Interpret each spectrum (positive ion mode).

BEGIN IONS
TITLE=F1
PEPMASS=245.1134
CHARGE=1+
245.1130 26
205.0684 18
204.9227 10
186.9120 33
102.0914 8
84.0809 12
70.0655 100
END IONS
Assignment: [M+H]+ of C10H16N2O5; a weak lead is Prolylglutamic acid, O=C(O)CCC(NC(=O)C1CCCN1)C(=O)O or something close to it. Likely class: Carboxylic acids and derivatives. Confidence 0.60. Eluted at 0.4 min.
Assigned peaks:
- 245.1130 precursor
- 102.0914 C5H12NO+
- 84.0809 C5H10N+
- 70.0655 C4H8N+
Structure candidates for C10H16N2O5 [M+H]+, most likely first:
- Prolylglutamic acid, O=C(O)CCC(NC(=O)C1CCCN1)C(=O)O, p=0.60
- none of these, p=0.40

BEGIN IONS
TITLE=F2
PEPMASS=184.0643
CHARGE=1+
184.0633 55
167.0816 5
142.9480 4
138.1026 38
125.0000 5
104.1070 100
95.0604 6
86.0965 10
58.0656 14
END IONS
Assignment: Ion formula probably C5H14NO4S+. This spectrum alone may not be enough to confirm it. Confidence 0.81. Eluted at 0.4 min.
Assigned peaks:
- 184.0633 precursor
- 104.1070 C5H14NO+ (loss of SO3)
- 86.0965 C5H12N+ (loss of H2O4S)
- 58.0656 C3H8N+
Structure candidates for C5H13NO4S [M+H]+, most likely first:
- choline sulfate, C[N+](C)(C)CCOS(=O)(=O)[O-], p=0.52
- none of these, p=0.48

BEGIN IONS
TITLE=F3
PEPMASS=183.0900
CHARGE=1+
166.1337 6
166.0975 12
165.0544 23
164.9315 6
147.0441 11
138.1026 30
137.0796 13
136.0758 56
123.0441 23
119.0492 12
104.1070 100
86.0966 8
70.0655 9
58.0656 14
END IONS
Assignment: Small ions: 136.0758 C8H10NO+, 123.0441 C7H7O2+, 104.1070 C5H14NO+, 86.0966 C5H12N+, 70.0655 C4H8N+, 58.0656 C3H8N+. Often a marker: 136.0758 (tyrosine immonium), 104.1070 (choline); isomers are possible. No formula scored well. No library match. Eluted at 0.4 min.

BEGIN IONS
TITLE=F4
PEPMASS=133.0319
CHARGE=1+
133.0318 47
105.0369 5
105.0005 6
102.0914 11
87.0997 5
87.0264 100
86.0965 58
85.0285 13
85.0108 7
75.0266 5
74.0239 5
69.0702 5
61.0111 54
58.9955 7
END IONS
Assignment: Neutral losses: CH2O2 to 87.0264, CH4S to 85.0285. Small ions: 85.0285 C4H5O2+, 69.0702 C5H9+. No formula scored well. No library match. Eluted at 0.4 min.

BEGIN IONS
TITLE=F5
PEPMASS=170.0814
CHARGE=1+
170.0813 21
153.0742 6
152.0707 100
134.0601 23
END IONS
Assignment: Likely pyridoxine, Cc1ncc(CO)c(CO)c1O (C8H11NO3, [M+H]+). Likely class: Pyridines and derivatives. Confidence 0.80. Eluted at 0.5 min.
Assigned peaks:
- 170.0813 precursor
- 152.0707 C8H10NO2+ (loss of H2O)
- 134.0601 C8H8NO+ (loss of 2 H2O)
Structure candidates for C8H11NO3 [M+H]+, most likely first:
- pyridoxine, Cc1ncc(CO)c(CO)c1O, p=0.80
- none of these, p=0.20

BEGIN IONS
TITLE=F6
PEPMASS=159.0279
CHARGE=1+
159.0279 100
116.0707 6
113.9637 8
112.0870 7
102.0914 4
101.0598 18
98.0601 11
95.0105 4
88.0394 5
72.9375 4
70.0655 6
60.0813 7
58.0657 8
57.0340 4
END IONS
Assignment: Small ions: 57.0340 C3H5O+. No formula scored well. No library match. Eluted at 0.5 min.

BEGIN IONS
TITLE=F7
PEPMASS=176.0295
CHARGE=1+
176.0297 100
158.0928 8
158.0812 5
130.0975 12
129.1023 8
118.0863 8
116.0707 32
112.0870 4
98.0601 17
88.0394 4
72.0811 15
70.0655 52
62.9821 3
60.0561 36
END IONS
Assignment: No formula scored well. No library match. Eluted at 0.5 min.

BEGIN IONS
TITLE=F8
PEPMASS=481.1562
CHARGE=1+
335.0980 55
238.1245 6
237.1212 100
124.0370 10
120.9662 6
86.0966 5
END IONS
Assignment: Neutral losses: C6H10O4 to 335.0980. Small ions: 86.0966 C5H12N+. No formula scored well. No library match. Eluted at 0.5 min.

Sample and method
Organism or sample type: Escherichia coli
Instrument: Q Exactive
Preparation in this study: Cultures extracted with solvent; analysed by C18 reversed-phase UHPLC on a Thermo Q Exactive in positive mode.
Method: C18 RP-UHPLC positive, Q Exactive
Dataset: cheese cultures - Jan 2018
